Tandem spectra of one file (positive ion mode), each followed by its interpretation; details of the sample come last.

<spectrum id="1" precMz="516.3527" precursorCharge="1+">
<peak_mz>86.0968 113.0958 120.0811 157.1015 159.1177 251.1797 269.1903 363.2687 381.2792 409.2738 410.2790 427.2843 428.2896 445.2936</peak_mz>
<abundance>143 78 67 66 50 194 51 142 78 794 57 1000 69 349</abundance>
<label>"" "C7H13O+" "" "C12H13+" "C12H15+" "C19H23+" "C19H25O+" "" "C26H37O2+" "" "" "C27H39O4+ (loss of H11NO4)" "" ""</label>
</spectrum>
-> C27H50NO8+; most likely C27H46O8 as [M+NH4]+. No structure assigned. Likely class: Steroids and steroid derivatives. (p = 0.87). Elutes at 3.5 min.

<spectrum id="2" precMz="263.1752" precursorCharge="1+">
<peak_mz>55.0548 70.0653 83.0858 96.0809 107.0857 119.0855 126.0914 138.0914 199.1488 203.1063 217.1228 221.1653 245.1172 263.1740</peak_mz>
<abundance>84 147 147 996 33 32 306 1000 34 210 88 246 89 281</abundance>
<label>"C4H7+" "C4H8N+" "C6H11+" "C6H10N+" "" "" "C7H12NO+" "C8H12NO+" "" "C13H15O2+ (loss of C2H8N2)" "C14H17O2+ (loss of CH6N2)" "C13H21N2O+ (loss of C2H2O)" "" "precursor"</label>
</spectrum>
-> Ion formula probably C15H23N2O2+. (p = 0.58). Elutes at 3.5 min.

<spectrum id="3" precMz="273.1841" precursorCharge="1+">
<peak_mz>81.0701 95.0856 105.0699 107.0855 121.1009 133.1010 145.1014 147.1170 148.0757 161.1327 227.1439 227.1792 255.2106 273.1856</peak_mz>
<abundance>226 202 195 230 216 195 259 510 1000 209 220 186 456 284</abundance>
<label>"C6H9+" "C7H11+" "C8H9+" "C8H11+" "C9H13+" "C10H13+" "C11H13+" "C11H15+" "" "C12H17+" "C16H19O+ (loss of C2H6O)" "C17H23+ (loss of CH2O2)" "" "precursor"</label>
</spectrum>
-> Ion formula probably C18H25O2+. (p = 0.78). Elutes at 3.5 min.

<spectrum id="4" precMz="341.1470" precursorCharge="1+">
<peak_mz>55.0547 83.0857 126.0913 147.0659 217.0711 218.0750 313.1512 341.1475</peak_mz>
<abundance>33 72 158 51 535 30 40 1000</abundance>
<label>"C4H7+" "C6H11+" "C7H12NO+" "C6H11O4+" "C10H12NNaO3+•" "" "" "precursor"</label>
</spectrum>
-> Ion formula probably C17H22N2NaO4+. This scan alone may not settle the call. (p = 0.78). Elutes at 3.5 min.

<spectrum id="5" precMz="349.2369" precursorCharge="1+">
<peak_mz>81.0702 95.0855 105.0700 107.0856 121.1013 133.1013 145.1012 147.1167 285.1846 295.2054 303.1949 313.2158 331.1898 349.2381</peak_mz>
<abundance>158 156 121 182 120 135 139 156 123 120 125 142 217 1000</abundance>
<label>"C6H9+" "C7H11+" "C8H9+" "C8H11+" "C9H13+" "C10H13+" "C11H13+" "C11H15+" "C19H25O2+ (loss of C2H8O2)" "C21H27O+ (loss of 3 H2O)" "C19H27O3+ (loss of C2H6O)" "C21H29O2+ (loss of 2 H2O)" "" "precursor"</label>
</spectrum>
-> Ion formula C21H33O4+; adduct and structure open. (p = 1.00). Elutes at 3.5 min.

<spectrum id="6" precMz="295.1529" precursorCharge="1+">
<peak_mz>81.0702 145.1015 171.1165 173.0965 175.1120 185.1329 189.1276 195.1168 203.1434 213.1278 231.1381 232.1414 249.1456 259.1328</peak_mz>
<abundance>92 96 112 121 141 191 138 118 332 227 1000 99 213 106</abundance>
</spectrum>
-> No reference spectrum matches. Tentative formulas, best first: C16H23O5+, score 0.87. Top candidate: [M+H]+ of C16H22O5. Assuming C16H23O5+: main product ions: 259.1328 C16H19O3+, 231.1381 C15H19O2+, 213.1278 C15H17O+, 203.1434 C14H19O+, 195.1168 C15H15+, 189.1276 C13H17O+, 185.1329 C14H17+, 175.1120 C12H15O+, 173.0965 C12H13O+, 171.1165 C13H15+, 145.1015 C11H13+, 81.0702 C6H9+. Neutral losses: 2 H2O to 259.1328, CH2O2 + H2O to 231.1381. Elutes at 3.5 min.

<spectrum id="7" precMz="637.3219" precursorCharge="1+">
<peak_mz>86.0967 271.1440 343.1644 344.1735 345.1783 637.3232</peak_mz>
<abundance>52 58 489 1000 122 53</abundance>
<label>"C5H12N+" "C16H19N2O2+" "C19H23N2O4+" "C19H24N2O4+•" "" "precursor"</label>
</spectrum>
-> Ion formula probably C34H45N4O8+. This ion alone may not settle the call. (p = 0.62). Elutes at 3.5 min.

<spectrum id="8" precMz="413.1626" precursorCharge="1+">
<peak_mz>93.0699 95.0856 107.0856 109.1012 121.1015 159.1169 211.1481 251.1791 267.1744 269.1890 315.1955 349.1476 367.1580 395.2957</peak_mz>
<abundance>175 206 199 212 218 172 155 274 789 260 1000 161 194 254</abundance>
<label>"C7H9+" "C7H11+" "C8H11+" "C8H13+" "C9H13+" "C12H15+" "C16H19+" "C19H23+" "C19H23O+" "" "C20H27O3+ (loss of H2O4S)" "C19H25O4S+ (loss of CH2O2 + H2O)" "C19H27O5S+ (loss of CH2O2)" ""</label>
</spectrum>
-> Ion formula probably C20H29O7S+. (p = 0.76). Elutes at 3.6 min.

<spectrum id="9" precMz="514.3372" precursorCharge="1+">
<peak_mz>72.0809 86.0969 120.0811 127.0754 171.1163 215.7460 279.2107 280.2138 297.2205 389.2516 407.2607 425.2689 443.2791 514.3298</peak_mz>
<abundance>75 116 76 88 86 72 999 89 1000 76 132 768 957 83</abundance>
<label>"" "" "" "C7H11O2+" "C13H15+" "" "C21H27+" "" "" "" "" "C27H37O4+ (loss of H11NO4)" "C27H39O5+ (loss of H9NO3)" ""</label>
</spectrum>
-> C27H48NO8+; most likely C27H44O8 as [M+NH4]+. No structure assigned. (p = 0.76). Elutes at 3.6 min.

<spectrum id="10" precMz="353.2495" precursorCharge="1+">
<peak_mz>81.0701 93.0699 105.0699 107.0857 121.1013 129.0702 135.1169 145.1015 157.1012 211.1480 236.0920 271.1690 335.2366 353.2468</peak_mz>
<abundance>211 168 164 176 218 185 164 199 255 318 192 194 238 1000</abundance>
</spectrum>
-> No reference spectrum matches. No confident formula. Fragments with one fitting formula: 157.1012 C12H13+, 145.1015 C11H13+, 135.1169 C10H15+, 129.0702 C10H9+, 121.1013 C9H13+, 107.0857 C8H11+, 105.0699 C8H9+, 93.0699 C7H9+, 81.0701 C6H9+. Elutes at 3.6 min.

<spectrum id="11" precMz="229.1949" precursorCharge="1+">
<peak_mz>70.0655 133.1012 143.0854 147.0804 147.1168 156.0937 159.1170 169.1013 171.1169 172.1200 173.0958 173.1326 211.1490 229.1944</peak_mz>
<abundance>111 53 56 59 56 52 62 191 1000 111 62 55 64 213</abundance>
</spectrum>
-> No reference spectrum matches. No confident formula. Fragments with one fitting formula: 173.1326 C13H17+, 171.1169 C13H15+, 159.1170 C12H15+, 147.1168 C11H15+, 143.0854 C11H11+, 133.1012 C10H13+. Elutes at 3.6 min.

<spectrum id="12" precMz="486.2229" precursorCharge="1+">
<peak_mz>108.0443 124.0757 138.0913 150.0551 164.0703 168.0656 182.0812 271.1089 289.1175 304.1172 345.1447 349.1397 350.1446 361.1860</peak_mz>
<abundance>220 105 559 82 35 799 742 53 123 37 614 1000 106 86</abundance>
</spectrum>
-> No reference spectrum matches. No confident formula. Fragments with one fitting formula: 168.0656 C8H10NO3+, 138.0913 C8H12NO+, 124.0757 C7H10NO+, 108.0443 C6H6NO+. Elutes at 3.6 min.

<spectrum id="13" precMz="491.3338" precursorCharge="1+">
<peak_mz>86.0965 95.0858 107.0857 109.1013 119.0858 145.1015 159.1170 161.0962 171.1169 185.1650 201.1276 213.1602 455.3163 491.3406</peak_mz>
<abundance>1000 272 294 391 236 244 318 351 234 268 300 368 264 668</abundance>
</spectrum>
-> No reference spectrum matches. Tentative formulas, best first: C24H47N2O8+, score 0.15; C25H51N2O3S2+, score 0.09. Fragments with one fitting formula: 171.1169 C13H15+, 159.1170 C12H15+, 145.1015 C11H13+, 119.0858 C9H11+, 109.1013 C8H13+, 107.0857 C8H11+, 95.0858 C7H11+, 86.0965 C5H12N+. Often a marker: 86.0965 (leucine or isoleucine immonium); isomers are possible. Elutes at 3.6 min.

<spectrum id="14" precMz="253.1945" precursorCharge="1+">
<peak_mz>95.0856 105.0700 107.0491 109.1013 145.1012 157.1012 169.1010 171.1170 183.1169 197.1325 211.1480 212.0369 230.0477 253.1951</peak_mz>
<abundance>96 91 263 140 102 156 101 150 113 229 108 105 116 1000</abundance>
<label>"C7H11+" "C8H9+" "" "C8H13+" "C11H13+" "C12H13+ (loss of C7H12)" "C13H13+ (loss of C6H12)" "C13H15+ (loss of C6H10)" "C14H15+ (loss of C5H10)" "C15H17+ (loss of C4H8)" "C16H19+ (loss of C3H6)" "" "" "precursor"</label>
</spectrum>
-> Ion formula C19H25+; adduct and structure open. (p = 1.00). Elutes at 3.6 min.

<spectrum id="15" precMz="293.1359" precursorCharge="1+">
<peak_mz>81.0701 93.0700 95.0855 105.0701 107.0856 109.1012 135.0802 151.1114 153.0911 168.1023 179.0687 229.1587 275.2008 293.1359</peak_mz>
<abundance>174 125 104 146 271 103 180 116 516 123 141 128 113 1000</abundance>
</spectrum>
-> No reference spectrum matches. No confident formula. Fragments with one fitting formula: 168.1023 C9H14NO2+, 109.1012 C8H13+, 107.0856 C8H11+, 105.0701 C8H9+, 95.0855 C7H11+, 93.0700 C7H9+, 81.0701 C6H9+. Elutes at 3.6 min.

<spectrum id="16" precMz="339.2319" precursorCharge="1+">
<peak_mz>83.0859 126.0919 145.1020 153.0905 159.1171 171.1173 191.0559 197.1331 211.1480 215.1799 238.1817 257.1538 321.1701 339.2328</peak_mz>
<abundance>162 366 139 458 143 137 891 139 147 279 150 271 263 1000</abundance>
<label>"C6H11+" "" "C11H13+" "C9H13O2+" "C12H15+" "C13H15+" "" "C15H17+" "C16H19+" "C16H23+" "" "C17H21O2+ (loss of C6H10)" "" "precursor"</label>
</spectrum>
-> Ion formula probably C23H31O2+. (p = 0.84). Elutes at 3.6 min.
Structure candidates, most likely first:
- Rostafuroxin, CC12CCC(O)CC1CCC1C2CCC2(C)C(O)(c3ccoc3)CCC12O as [M+H-2H2O]+ 10%
- CC12CCC(O)CC1=CCC1C2CCC2(C)C(c3ccoc3)=CCC12 as [M+H]+ 10%
- CC12CCC(=O)C=C1C=CC1C2CCC2(C)C1CCC21CCC(=O)C1 as [M+H]+ 6%
- none of these 74%

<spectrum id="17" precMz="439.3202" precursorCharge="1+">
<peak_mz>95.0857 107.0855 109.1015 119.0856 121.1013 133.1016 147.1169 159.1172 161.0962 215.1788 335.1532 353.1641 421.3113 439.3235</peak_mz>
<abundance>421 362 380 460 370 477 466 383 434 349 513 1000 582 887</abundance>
<label>"C7H11+" "C8H11+" "C8H13+" "C9H11+" "C9H13+" "C10H13+" "C11H15+" "C12H15+" "C11H13O+" "C16H23+" "" "" "C29H41O2+ (loss of H2O)" "precursor"</label>
</spectrum>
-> Ion formula probably C29H43O3+. (p = 0.69). Elutes at 3.6 min.

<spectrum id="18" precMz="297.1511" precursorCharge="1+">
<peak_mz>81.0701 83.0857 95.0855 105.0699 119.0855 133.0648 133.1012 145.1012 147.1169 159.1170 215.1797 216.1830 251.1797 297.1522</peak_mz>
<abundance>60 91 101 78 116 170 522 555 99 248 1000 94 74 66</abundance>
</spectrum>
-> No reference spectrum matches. Tentative formulas, best first: C16H25O3S+, score 0.51. Assuming C16H25O3S+: fragment formulas: 215.1797 C16H23+, 159.1170 C12H15+, 147.1169 C11H15+, 145.1012 C11H13+, 133.1012 C10H13+, 133.0648 C9H9O+, 119.0855 C9H11+, 105.0699 C8H9+, 95.0855 C7H11+, 83.0857 C6H11+, 81.0701 C6H9+. Elutes at 3.6 min.

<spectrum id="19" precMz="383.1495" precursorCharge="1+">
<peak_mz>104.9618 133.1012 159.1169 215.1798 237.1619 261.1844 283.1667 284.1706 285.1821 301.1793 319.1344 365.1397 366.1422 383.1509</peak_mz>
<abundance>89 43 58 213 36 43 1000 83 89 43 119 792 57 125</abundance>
<label>"H2NaO3S+" "C10H13+" "C12H15+" "C16H23+" "" "" "" "" "C17H26NaO2+ (loss of H2O4S)" "" "C16H24NaO3S+ (loss of CH2O2 + H2O)" "C17H26NaO5S+ (loss of H2O)" "" "precursor"</label>
</spectrum>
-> Ion formula probably C17H28NaO6S+. (p = 0.64). Elutes at 3.6 min.

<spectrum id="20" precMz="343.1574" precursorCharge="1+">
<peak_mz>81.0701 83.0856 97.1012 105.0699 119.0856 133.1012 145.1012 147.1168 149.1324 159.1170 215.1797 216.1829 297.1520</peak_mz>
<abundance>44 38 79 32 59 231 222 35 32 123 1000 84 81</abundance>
<label>"C6H9+" "" "C7H13+" "" "C9H11+" "C10H13+" "C11H13+" "" "" "C12H15+" "C16H23+" "" "C16H25O3S+ (loss of CH2O2)"</label>
</spectrum>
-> C17H27O5S+; most likely C17H26O5S as [M+H]+. No structure assigned. This ion alone may not settle the call. (p = 0.82). Elutes at 3.6 min.

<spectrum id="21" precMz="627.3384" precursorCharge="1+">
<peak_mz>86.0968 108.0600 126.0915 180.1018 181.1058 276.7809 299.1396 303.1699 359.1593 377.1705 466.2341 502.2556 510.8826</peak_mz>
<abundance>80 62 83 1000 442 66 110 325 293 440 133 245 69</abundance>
<label>"C5H12N+" "" "C7H12NO+" "C10H14NO2+" "" "" "C17H19N2O3+" "C17H23N2O3+" "C19H23N2O5+" "C19H25N2O6+" "C26H32N3O5+" "C26H36N3O7+" ""</label>
</spectrum>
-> C33H47N4O8+; most likely C33H46N4O8 as [M+H]+. No structure assigned. Likely class: Tetrapyrroles and derivatives. (p = 0.87). Elutes at 3.6 min.

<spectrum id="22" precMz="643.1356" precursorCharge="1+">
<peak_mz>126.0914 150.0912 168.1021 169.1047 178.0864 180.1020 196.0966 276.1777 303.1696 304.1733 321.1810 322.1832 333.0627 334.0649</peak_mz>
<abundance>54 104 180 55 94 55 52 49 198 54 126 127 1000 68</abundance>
<label>"C7H12NO+" "C9H12NO+" "" "" "" "" "C10H14NO3+" "" "" "" "" "" "" ""</label>
</spectrum>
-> Likely Sulfadimethoxine, COc1cc(NS(=O)(=O)c2ccc(N)cc2)nc(OC)n1 (C12H14N4O4S, [2M+Na]+). This ion alone may not settle the call. (p = 0.74). Elutes at 3.7 min.

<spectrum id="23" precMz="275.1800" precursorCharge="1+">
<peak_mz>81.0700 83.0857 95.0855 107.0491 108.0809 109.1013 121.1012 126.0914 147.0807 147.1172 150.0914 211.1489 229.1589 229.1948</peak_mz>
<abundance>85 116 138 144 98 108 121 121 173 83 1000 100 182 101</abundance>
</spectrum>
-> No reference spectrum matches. No confident formula. Fragments with one fitting formula: 126.0914 C7H12NO+, 109.1013 C8H13+, 95.0855 C7H11+, 83.0857 C6H11+, 81.0700 C6H9+. Elutes at 3.7 min.

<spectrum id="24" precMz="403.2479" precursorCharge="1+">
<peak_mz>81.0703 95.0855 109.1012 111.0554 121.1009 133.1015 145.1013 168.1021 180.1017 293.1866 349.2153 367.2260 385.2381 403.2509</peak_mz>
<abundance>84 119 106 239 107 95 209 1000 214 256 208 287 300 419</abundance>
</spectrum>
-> Ion formula C24H35O5+; adduct and structure open. This scan alone may not settle the call. Elutes at 3.7 min.

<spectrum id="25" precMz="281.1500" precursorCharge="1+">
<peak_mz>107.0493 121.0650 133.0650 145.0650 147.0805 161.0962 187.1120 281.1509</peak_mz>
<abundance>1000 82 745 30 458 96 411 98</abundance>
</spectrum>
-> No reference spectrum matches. Tentative formulas, best first: C14H21N2O4+, score 0.27. Fragments with one fitting formula: 121.0650 C8H9O+, 107.0493 C7H7O+. Elutes at 3.7 min.

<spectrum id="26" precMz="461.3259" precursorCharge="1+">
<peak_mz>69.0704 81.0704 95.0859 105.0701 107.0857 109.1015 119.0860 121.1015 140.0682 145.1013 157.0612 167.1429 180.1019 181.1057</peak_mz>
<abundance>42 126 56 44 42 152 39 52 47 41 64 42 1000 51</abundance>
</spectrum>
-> Ion formula probably C28H45O5+. This scan alone may not settle the call. Some main peaks are unassigned, so the spectrum may be mixed. Elutes at 3.7 min.

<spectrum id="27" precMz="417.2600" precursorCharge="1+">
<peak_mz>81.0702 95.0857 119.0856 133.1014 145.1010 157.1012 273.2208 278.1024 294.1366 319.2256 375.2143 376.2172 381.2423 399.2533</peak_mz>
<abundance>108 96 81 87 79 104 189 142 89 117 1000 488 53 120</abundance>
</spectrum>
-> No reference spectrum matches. No confident formula. Neutral losses: C3H6 to 375.2143. Fragments with one fitting formula: 157.1012 C12H13+, 145.1010 C11H13+, 133.1014 C10H13+, 119.0856 C9H11+, 95.0857 C7H11+, 81.0702 C6H9+. Elutes at 3.7 min.

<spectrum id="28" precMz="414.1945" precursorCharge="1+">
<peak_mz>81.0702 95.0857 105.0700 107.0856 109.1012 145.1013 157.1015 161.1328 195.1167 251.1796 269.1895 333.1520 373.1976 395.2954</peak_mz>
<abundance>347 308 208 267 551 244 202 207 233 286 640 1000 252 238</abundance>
<label>"C6H9+" "C7H11+" "C8H9+" "C8H11+" "C8H13+" "C11H13+" "C12H13+" "C12H17+" "C15H15+" "C19H23+" "C19H25O+" "C19H25O3S+ (loss of CH7NO3)" "" ""</label>
</spectrum>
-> C20H32NO6S+; most likely C20H28O6S as [M+NH4]+. No structure assigned. This scan alone may not settle the call. (p = 0.86). Elutes at 3.7 min.

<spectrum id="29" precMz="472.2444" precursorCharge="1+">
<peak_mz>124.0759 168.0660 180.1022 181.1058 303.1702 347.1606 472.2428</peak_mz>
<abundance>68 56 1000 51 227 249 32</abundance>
<label>"C7H10NO+" "C8H10NO3+" "C10H14NO2+" "" "C17H23N2O3+" "C18H23N2O5+" "precursor"</label>
</spectrum>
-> Ion formula probably C25H34N3O6+. This scan alone may not settle the call. (p = 0.88). Elutes at 3.7 min.

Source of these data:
Organism: Rattus norvegicus
Instrument: Q Exactive
Preparation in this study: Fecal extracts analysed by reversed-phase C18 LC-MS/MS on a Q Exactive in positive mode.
Material: feces
Setting: normal light-dark cycle
Treatment: control diet
Title: ONR Primary - Rat - fecal
Tags: ONR, Stool, metabolomics, sleep, GNPS
